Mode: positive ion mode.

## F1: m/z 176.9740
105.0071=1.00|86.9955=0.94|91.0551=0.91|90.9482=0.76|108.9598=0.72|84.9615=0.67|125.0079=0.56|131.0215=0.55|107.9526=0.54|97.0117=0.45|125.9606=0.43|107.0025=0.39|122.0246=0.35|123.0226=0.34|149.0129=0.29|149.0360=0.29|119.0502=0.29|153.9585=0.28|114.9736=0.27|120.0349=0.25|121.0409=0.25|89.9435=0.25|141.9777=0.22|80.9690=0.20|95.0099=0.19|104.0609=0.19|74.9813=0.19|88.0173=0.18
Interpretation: Formula: undetermined. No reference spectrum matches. RT 14 s.

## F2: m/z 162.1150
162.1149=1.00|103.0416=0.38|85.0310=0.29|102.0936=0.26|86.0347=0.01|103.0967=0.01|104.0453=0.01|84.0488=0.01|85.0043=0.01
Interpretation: Losses from the precursor: C3H9N to 103.0416, C2H4O2 to 102.0936. Formula: undetermined. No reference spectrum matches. RT 18 s.

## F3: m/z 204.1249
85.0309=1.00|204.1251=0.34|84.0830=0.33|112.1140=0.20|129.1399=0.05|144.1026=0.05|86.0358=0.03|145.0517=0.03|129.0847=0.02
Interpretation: Ion formula probably C9H18NO4+. A better scan would help confirm this. Some main peaks are unassigned, so the spectrum may be mixed. RT 20 s.

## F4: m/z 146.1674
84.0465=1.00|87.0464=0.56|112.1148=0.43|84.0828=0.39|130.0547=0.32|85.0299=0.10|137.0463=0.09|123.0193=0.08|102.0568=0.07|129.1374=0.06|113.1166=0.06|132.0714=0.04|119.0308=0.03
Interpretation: Formula: undetermined. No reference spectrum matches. RT 21 s.

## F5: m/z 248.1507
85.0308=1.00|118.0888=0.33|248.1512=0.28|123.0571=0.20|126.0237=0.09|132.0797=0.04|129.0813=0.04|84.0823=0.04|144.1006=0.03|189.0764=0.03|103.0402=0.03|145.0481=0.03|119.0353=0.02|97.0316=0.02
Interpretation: Ion formula C11H22NO5+; adduct and structure open. A better scan would help confirm this. Some main peaks are unassigned, so the spectrum may be mixed. RT 23 s.

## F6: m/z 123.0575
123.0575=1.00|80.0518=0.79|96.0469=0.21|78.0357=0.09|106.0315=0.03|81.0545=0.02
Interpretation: Ion formula probably C4H12O2P+. Possibly formed in the source. Some main peaks are unassigned, so the spectrum may be mixed. RT 24 s.

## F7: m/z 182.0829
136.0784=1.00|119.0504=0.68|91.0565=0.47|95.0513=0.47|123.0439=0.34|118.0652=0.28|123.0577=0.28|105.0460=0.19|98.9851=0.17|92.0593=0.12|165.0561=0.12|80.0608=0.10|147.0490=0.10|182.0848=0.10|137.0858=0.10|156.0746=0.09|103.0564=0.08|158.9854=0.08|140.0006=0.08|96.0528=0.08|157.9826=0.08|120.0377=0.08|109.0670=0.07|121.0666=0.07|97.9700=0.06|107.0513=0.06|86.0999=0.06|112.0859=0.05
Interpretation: Ion formula C9H12NO3+; adduct and structure open. A better scan would help confirm this. RT 27 s.

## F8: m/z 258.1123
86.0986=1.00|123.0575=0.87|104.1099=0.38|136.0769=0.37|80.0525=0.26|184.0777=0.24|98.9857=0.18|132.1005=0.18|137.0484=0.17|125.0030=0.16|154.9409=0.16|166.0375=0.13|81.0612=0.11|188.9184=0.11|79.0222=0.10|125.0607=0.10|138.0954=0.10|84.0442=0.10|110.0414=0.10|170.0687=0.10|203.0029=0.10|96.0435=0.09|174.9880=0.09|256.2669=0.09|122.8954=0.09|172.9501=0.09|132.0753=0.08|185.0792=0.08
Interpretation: Ion formula C8H21NO6P+; adduct and structure open. A better scan would help confirm this. Some main peaks are unassigned, so the spectrum may be mixed. RT 29 s.

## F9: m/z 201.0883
123.0560=1.00 (C6H7N2O+)|80.0522=0.34|85.0316=0.33|110.0617=0.31 (C6H8NO+)|84.0458=0.17 (C4H6NO+)|84.0802=0.17 (C5H10N+)|82.0664=0.13 (C5H8N+)|87.0436=0.10 (C4H7O2+)|102.0561=0.08 (C4H8NO2+)|138.0557=0.08 (C7H8NO2+)|105.0034=0.07|113.0082=0.07|124.0791=0.07|130.0472=0.07|132.0222=0.07|179.9946=0.07|177.0237=0.06|108.9599=0.06|178.9696=0.06|100.0782=0.06|86.0601=0.05 (C4H8NO+)|154.0270=0.05
Interpretation: C8H13N2O4+; most likely C8H12N2O4 as [M+H]+. No structure assigned. A better scan would help confirm this. RT 33 s.

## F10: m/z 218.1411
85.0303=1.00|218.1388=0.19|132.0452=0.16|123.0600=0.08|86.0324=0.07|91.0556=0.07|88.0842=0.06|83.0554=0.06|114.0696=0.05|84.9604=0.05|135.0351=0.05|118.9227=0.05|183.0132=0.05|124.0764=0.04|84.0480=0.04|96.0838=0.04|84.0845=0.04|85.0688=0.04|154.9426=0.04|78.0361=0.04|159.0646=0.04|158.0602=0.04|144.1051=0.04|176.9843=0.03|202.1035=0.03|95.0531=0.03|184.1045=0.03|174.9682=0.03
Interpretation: Ion formula C10H20NO4+; adduct and structure open. A better scan would help confirm this. Some main peaks are unassigned, so the spectrum may be mixed. RT 34 s.

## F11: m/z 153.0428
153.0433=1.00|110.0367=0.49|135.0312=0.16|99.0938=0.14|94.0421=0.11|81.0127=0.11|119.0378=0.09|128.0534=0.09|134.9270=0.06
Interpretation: Losses from the precursor: H2O to 135.0312, HNCO to 110.0367. Formula: undetermined. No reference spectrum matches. RT 34 s.

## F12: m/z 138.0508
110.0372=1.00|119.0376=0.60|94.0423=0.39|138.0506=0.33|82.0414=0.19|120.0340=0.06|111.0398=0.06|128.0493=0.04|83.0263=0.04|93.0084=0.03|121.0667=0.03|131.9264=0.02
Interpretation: Ion formula probably C2H8N3O4+. Possibly formed in the source. RT 36 s.

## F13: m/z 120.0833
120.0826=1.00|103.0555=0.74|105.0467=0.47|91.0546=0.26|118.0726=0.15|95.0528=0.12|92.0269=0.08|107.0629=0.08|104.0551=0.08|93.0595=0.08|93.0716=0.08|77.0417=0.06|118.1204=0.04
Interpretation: Losses from the precursor: HCN to 93.0716. Fragments with one fitting formula: 93.0716 C7H9+. Formula: undetermined. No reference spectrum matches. RT 42 s.

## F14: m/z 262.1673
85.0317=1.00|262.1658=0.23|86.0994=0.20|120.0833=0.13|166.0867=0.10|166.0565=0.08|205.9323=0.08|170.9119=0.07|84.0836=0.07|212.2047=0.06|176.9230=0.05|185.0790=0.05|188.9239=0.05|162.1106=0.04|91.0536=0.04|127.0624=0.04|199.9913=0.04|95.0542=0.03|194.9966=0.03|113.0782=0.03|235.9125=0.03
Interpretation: Ion formula probably C12H24NO5+. A better scan would help confirm this. Some main peaks are unassigned, so the spectrum may be mixed. RT 44 s.

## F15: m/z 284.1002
152.0589=1.00|153.0413=0.58 (C5H5N4O2+)|86.0985=0.18|110.0371=0.16|120.0850=0.16|131.0668=0.13|83.0870=0.11 (C6H11+)|79.9840=0.10|85.0322=0.10|212.0930=0.09|205.9320=0.09|93.0601=0.08|111.0743=0.08|134.9763=0.08|156.9776=0.08|188.0742=0.08|231.9504=0.08|124.0397=0.08 (C6H6NO2+)|136.0023=0.08|122.0880=0.07|196.9343=0.07|190.9679=0.07|128.0426=0.07|212.9314=0.07|84.0829=0.06|126.9678=0.06|129.0457=0.06 (C8H5N2+)|192.9407=0.06
Interpretation: C10H14N5O5+; most likely C10H13N5O5 as [M+H]+. No structure assigned. RT 45 s.
Possible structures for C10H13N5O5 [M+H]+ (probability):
Guanosine, Nc1nc2c(ncn2C2OC(CO)C(O)C2O)c(=O)[nH]1 0.28
Nc1nc2c(ncn2CC2OC(O)C(O)C2O)c(=O)[nH]1 0.09
7-beta-Ribofuranosylguanine, Nc1nc2ncn(C3OC(CO)C(O)C3O)c2c(=O)[nH]1 0.04
not listed 0.59

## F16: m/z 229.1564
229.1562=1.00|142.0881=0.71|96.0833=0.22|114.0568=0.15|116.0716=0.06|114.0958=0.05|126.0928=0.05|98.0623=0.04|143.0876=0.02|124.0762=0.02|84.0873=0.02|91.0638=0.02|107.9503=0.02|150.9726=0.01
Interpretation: Ion formula probably C11H21N2O3+. A better scan would help confirm this. Some main peaks are unassigned, so the spectrum may be mixed. RT 52 s.

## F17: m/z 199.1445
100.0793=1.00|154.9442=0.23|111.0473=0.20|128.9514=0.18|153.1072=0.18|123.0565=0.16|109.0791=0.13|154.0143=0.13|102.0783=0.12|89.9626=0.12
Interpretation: Ion formula probably C10H19N2O2+. A better scan would help confirm this. Some main peaks are unassigned, so the spectrum may be mixed. RT 62 s.

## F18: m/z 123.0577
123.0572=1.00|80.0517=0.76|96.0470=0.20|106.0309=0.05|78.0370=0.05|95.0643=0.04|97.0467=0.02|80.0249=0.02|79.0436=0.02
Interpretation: Losses from the precursor: HCN to 96.0470, HNCO to 80.0517. Formula: undetermined. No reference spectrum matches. RT 66 s.

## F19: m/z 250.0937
136.0637=1.00|197.9977=0.14|186.0809=0.12|94.0710=0.11|140.0313=0.11|95.0528=0.09|105.0671=0.09|203.0563=0.09 (C9H7N4O2+)|175.1225=0.08|134.0634=0.08|146.9854=0.08|82.0671=0.08|85.0303=0.08|125.0772=0.08|128.9902=0.08|86.0971=0.07|120.0854=0.07|154.9431=0.07|96.0473=0.06|137.9364=0.05
Interpretation: C10H12N5O3+; most likely C10H11N5O3 as [M+H]+. No structure assigned. A better scan would help confirm this. RT 70 s.

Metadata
Species: Mus musculus
MS platform: maXis
Health: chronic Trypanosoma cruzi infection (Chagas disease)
Material: heart tissue
Title: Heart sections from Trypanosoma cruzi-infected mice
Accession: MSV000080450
